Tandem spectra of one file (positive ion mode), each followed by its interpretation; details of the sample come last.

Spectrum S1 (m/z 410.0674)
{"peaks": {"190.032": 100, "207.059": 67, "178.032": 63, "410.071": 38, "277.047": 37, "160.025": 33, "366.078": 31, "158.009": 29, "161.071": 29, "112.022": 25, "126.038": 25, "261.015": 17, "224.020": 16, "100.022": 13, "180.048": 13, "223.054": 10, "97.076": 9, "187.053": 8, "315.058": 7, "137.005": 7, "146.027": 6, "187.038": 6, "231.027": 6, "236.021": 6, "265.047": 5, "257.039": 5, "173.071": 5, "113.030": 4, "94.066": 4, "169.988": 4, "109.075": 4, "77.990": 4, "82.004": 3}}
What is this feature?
Losses from the precursor: CO2 to 366.078. Low-mass fragments fit 97.076 C5H9N2+. Candidate ion formulas, none certain: C16H16N3O8S+ (score 0.10, explains 97%). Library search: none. RT = 440 s

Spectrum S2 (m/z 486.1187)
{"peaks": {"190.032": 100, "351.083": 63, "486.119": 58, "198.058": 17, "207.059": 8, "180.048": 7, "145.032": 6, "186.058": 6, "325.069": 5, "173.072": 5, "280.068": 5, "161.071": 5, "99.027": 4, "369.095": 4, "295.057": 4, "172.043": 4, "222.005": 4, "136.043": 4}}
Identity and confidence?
Tentative composition C20H28N3O5S3+. RT = 403 s.
Assigned peaks: 99.027: C5H7S+; 145.032: C6H9O2S+; 161.071: C9H9N2O+; 172.043: C7H10NO2S+; 173.072: C10H9N2O+; 180.048: C9H10NOS+; 186.058: C8H12NO2S+; 190.032: C10H8NOS+; 198.058: C9H12NO2S+; 207.059: C10H11N2OS+; 222.005: C10H8NOS2+; 280.068: C10H18NO4S2+; 295.057: C13H15N2O2S2+; 325.069: C14H17N2O3S2+; 351.083: C16H19N2O3S2+; 369.095: C16H21N2O4S2+; 486.119: precursor
Candidates for C20H27N3O5S3 [M+H]+, with the chance of each: CSCC(NC(=O)C(C)C(O)C1CSC(C2CSC(c3ccccc3O)=N2)N1)C(=O)O (in silico): 9%; CC(C(=O)NC(CCS)C(=O)O)C(O)C1CSC(C2CSC(c3ccccc3O)=N2)N1 (in silico): 8%; something else: 83%

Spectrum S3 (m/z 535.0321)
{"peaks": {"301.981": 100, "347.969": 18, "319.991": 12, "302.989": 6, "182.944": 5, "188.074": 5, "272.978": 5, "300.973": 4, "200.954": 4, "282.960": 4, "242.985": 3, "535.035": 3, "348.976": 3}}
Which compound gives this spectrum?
Reads as inorganic or metal-containing ion. RT = 427 s

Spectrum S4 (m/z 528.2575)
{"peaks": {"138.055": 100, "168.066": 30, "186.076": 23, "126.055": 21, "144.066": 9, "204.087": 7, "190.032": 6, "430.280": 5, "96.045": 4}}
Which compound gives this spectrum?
Low-mass fragments fit 144.066 C6H10NO3+. Candidate ion formulas, none certain: C27H39NNaO8+ (score 0.28, explains 82%). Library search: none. RT = 432 s

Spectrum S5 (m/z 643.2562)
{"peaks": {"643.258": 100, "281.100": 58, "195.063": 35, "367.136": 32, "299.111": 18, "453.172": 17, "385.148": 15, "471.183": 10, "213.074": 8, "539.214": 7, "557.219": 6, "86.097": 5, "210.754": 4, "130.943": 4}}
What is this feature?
Likely CC(O)CC(=O)OC(C)CC(=O)OC(C)CC(=O)OC(C)CC(=O)OC(C)CC(=O)OC(C)CC(=O)OC(C)CC(=O)O (C28H44O15, [M+Na]+). RT = 433 s.
Assigned peaks: 195.063: C8H12NaO4+; 213.074: C8H14NaO5+; 281.100: C12H18NaO6+; 299.111: C12H20NaO7+; 367.136: C16H24NaO8+; 453.172: C20H30NaO10+; 471.183: C20H32NaO11+; 557.219: C24H38NaO13+ (C4H6O2 lost); 643.258: precursor
Candidates for C28H44O15 [M+Na]+, with the chance of each: CC(O)CC(=O)OC(C)CC(=O)OC(C)CC(=O)OC(C)CC(=O)OC(C)CC(=O)OC(C)CC(=O)OC(C)CC(=O)O: 80%; something else: 20%

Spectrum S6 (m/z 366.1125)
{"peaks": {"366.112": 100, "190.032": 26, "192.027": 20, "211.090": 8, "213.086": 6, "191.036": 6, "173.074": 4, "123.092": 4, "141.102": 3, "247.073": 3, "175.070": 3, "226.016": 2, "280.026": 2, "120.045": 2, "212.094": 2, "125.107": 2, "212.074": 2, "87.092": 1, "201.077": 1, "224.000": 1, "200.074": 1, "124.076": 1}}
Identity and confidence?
Low-mass fragments fit 125.107 C7H13N2+, 123.092 C7H11N2+. Formula: undetermined. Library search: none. RT = 426 s

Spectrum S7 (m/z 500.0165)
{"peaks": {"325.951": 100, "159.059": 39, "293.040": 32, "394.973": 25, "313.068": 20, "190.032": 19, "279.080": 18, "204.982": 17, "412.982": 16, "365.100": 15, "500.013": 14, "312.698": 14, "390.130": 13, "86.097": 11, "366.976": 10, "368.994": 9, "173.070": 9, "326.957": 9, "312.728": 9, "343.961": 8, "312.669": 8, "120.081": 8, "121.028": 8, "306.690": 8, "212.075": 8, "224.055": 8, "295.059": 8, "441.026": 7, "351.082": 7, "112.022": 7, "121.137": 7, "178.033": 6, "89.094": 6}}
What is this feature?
Low-mass fragments fit 120.081 C8H10N+, 86.097 C5H12N+. Formula: undetermined. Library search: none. RT = 369 s

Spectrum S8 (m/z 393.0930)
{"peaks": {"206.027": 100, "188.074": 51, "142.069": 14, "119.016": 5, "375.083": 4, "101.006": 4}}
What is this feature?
Candidate ion formulas, none certain: C18H21N2O4S2+ (score 0.33, explains 100%). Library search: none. RT = 430 s

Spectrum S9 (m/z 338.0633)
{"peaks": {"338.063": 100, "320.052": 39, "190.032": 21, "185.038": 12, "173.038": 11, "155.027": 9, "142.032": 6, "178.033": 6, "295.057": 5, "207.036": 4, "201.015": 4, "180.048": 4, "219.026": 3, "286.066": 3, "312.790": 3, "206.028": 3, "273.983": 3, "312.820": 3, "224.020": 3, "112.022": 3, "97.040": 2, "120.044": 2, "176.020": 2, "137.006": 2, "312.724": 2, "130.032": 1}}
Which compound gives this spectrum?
Tentative composition C14H16N3O3S2+. RT = 404 s.
Assigned peaks: 97.040: C4H5N2O+; 112.022: C5H6NS+; 120.044: C7H6NO+; 137.006: C7H5OS+; 142.032: C6H8NOS+; 155.027: C6H7N2OS+; 176.020: C6H10NOS2+; 178.033: C9H8NOS+; 180.048: C9H10NOS+; 185.038: C7H9N2O2S+; 190.032: C10H8NOS+; 201.015: C7H9N2OS2+; 206.028: C10H8NO2S+; 207.036: C10H9NO2S+•; 219.026: C7H11N2O2S2+; 224.020: C10H10NOS2+; 286.066: C14H12N3O2S+ (H4OS lost); 295.057: C13H15N2O2S2+ (HNCO lost); 320.052: C14H14N3O2S2+ (H2O lost); 338.063: precursor

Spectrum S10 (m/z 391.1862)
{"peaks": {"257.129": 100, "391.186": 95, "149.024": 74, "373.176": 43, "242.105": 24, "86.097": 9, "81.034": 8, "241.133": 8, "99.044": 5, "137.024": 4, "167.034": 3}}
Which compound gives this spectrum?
Ion C20H27N2O6+, likely [M+H]+ of C20H26N2O6; structure open. RT = 359 s.
Assigned peaks: 81.034: C5H5O+; 86.097: C5H12N+; 99.044: C5H7O2+; 149.024: C8H5O3+; 241.133: C15H17N2O+; 242.105: C14H14N2O2+•; 257.129: C15H17N2O2+; 373.176: C20H25N2O5+ (H2O lost); 391.186: precursor

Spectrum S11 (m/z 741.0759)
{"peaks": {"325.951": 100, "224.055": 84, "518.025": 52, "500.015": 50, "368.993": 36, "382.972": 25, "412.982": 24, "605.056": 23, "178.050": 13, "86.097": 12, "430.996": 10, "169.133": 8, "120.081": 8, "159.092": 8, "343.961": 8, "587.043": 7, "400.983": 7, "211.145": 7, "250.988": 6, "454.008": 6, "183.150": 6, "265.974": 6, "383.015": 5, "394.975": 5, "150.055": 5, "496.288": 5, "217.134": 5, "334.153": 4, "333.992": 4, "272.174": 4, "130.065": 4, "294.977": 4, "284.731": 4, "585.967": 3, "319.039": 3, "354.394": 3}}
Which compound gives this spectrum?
Low-mass fragments fit 159.092 C10H11N2+, 120.081 C8H10N+, 86.097 C5H12N+. Formula: undetermined. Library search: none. RT = 358 s

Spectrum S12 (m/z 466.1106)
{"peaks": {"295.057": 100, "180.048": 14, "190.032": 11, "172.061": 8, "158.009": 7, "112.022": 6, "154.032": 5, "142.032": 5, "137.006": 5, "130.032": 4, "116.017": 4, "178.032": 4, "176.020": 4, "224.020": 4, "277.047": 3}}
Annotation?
Candidate ion formulas, none certain: C20H24N3O6S2+ (score 0.23, explains 100%). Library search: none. RT = 368 s

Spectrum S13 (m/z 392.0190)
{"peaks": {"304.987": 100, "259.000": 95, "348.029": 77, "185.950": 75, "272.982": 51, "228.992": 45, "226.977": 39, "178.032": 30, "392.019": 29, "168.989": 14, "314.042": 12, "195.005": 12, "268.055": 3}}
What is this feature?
Tentative composition C16H14N3O3S3+. RT = 445 s.
Assigned peaks: 168.989: C6H5N2S2+; 178.032: C9H8NOS+; 195.005: C8H7N2S2+; 226.977: C8H7N2S3+; 228.992: C8H9N2S3+; 259.000: C12H7N2OS2+; 272.982: C9H9N2O2S3+; 304.987: C13H9N2OS3+ (C3H5NO2 lost); 314.042: C15H12N3OS2+ (CH2O2S lost); 348.029: C15H14N3OS3+ (CO2 lost); 392.019: precursor
Candidates for C16H13N3O3S3 [M+H]+, with the chance of each: O=C(O)C1CSC(c2csc(C3CSC(c4ccccc4O)=N3)n2)=N1 (in silico): 18%; something else: 82%

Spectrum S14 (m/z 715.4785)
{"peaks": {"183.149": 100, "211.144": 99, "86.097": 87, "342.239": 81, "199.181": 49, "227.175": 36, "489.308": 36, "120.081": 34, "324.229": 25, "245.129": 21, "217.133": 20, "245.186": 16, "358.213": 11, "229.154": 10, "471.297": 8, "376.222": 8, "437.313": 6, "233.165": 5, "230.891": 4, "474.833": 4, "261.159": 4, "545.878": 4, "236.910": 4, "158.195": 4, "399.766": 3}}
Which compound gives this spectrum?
Low-mass fragments fit 120.081 C8H10N+, 86.097 C5H12N+. Commonly read as 120.081 (phenylalanine immonium), 86.097 (leucine or isoleucine immonium), though other structures fit. Formula: undetermined. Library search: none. RT = 363 s

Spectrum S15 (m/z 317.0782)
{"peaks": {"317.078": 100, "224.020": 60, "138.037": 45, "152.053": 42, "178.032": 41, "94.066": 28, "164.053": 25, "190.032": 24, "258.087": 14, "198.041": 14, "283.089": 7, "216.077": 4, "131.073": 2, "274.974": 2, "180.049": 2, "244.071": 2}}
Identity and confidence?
Ion C16H17N2OS2+, likely [M+H]+ of C16H16N2OS2; structure open. RT = 393 s.
Assigned peaks: 94.066: C6H8N+; 138.037: C7H8NS+; 152.053: C8H10NS+; 164.053: C9H10NS+; 178.032: C9H8NOS+; 190.032: C10H8NOS+; 198.041: C9H12NS2+; 224.020: C10H10NOS2+ (C6H7N lost); 283.089: C16H15N2OS+ (H2S lost); 317.078: precursor
Candidates for C16H16N2OS2 [M+H]+, with the chance of each: CCCc1sc2[nH]c(=S)n(-c3ccccc3)c(=O)c2c1C: 35%; Nc1cccc(SCC(=O)N2CCSc3ccccc32)c1: 12%; Nc1ccc(SCC(=O)N2CCSc3ccccc32)cc1: 9%; Nc1ccccc1SCC(=O)N1CCSc2ccccc21: 3%; something else: 41%

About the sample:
Organism or sample type: Escherichia coli
Acquired on: Q Exactive
Run details: strain: Nissle; method: chelomics; material: culture extract; treatment: domoic acid
Data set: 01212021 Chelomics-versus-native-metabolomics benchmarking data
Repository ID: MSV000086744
